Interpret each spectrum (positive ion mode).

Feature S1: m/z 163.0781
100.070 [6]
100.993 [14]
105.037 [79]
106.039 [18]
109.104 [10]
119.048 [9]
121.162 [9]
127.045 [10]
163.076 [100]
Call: Best ion formula, uncertain: C10H11O2+. A better scan would help confirm this. Some main peaks are unassigned, so the spectrum may be mixed. Elutes at 308 s.

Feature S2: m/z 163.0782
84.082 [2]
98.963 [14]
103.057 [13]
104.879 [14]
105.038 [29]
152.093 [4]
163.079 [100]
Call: Composition C10H11O2+; not identified further. A better scan would help confirm this. Elutes at 312 s.

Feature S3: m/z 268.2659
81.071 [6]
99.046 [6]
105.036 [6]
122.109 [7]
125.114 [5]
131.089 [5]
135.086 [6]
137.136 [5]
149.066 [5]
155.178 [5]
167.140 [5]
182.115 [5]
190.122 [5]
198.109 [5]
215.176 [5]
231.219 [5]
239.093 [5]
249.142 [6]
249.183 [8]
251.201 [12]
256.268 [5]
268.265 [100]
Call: No formula scored well. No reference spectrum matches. Elutes at 321 s.

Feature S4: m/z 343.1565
105.035 [24] C7H5O+
106.041 [6]
109.104 [6]
109.919 [5]
132.102 [7]
157.115 [5]
163.078 [100] C10H11O2+
164.082 [19]
172.035 [5]
181.126 [5]
211.137 [7] C12H19O3+
211.168 [5]
217.143 [5]
227.091 [5]
229.145 [9]
240.237 [12]
241.236 [11]
252.120 [5]
269.117 [5] C17H17O3+ (C3H6O2 lost)
270.121 [5]
289.179 [5]
333.227 [5]
Call: [M+H]+ of C20H22O5; best candidate, uncertain: Di(propylene glycol) dibenzoate, CC(COCC(C)OC(=O)c1ccccc1)OC(=O)c1ccccc1. Estimated probability 0.54. Elutes at 308 s.
Candidates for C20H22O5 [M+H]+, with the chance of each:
  Di(propylene glycol) dibenzoate, CC(COCC(C)OC(=O)c1ccccc1)OC(=O)c1ccccc1 54%
  2-(2-benzoyloxypropoxy)propyl benzoate, CC(COC(=O)c1ccccc1)OCC(C)OC(=O)c1ccccc1 7%
  3-(3-benzoyloxypropoxy)propyl benzoate, O=C(OCCCOCCCOC(=O)c1ccccc1)c1ccccc1 6%
  not listed 33%

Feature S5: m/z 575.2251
107.087 [7] C8H11+
125.105 [6]
159.083 [8] C11H11O+
213.114 [9] C11H17O4+
230.244 [7]
233.082 [6]
261.111 [56] C13H18NaO4+
262.108 [7]
262.132 [6]
333.176 [7] C19H25O5+
335.224 [7]
337.108 [100]
338.106 [26]
365.057 [6]
365.139 [58]
366.145 [17]
367.143 [6]
385.224 [7]
413.218 [10]
539.357 [8]
555.308 [12]
556.317 [8]
Call: Best ion formula, uncertain: C31H36NaO9+. A better scan would help confirm this. Estimated probability 0.64. Elutes at 304 s.

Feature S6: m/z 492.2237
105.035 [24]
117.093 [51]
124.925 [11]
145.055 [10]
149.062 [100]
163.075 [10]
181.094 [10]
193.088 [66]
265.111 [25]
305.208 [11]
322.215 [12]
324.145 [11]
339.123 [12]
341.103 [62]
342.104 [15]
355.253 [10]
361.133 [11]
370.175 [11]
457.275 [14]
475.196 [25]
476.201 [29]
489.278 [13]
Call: Losses from the precursor: NH3 to 475.196. No formula scored well. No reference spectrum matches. Elutes at 305 s.

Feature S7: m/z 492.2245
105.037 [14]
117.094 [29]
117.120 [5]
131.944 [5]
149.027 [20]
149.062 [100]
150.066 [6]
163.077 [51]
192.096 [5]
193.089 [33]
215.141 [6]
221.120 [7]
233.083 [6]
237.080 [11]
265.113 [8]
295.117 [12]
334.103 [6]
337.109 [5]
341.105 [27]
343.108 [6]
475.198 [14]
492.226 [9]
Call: Losses from the precursor: NH3 to 475.198. Fragments with one fitting formula: 117.094 C6H13O2+. No formula scored well. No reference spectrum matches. Elutes at 308 s.

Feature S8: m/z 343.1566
97.070 [6]
101.027 [7]
105.036 [47]
109.107 [6]
121.107 [6]
125.099 [7] C8H13O+
137.100 [6]
139.112 [9] C9H15O+
149.064 [14]
163.078 [100] C10H11O2+
164.083 [12]
165.093 [10] C10H13O2+
171.103 [13] C9H15O3+
183.105 [20]
187.103 [8]
224.135 [8]
240.238 [10]
280.237 [7]
283.031 [8]
305.201 [7]
306.265 [7]
325.242 [9]
Call: Likely Di(propylene glycol) dibenzoate, CC(COCC(C)OC(=O)c1ccccc1)OC(=O)c1ccccc1 or a close isomer (C20H22O5, [M+H]+). Likely class: Benzene and substituted derivatives. Estimated probability 0.74. Elutes at 322 s.
Candidates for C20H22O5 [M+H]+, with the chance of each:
  Di(propylene glycol) dibenzoate, CC(COCC(C)OC(=O)c1ccccc1)OC(=O)c1ccccc1 43%
  3-(3-benzoyloxypropoxy)propyl benzoate, O=C(OCCCOCCCOC(=O)c1ccccc1)c1ccccc1 8%
  2-(2-benzoyloxypropoxy)propyl benzoate, CC(COC(=O)c1ccccc1)OCC(C)OC(=O)c1ccccc1 6%
  not listed 43%

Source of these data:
Organism or sample type: Homo sapiens
MS platform: maXis
Preparation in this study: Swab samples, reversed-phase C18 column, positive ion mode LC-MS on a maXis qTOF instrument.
Method: C18 column, positive mode, maXis
Material: skin swab, hand
Study: Surferbiome Morocco
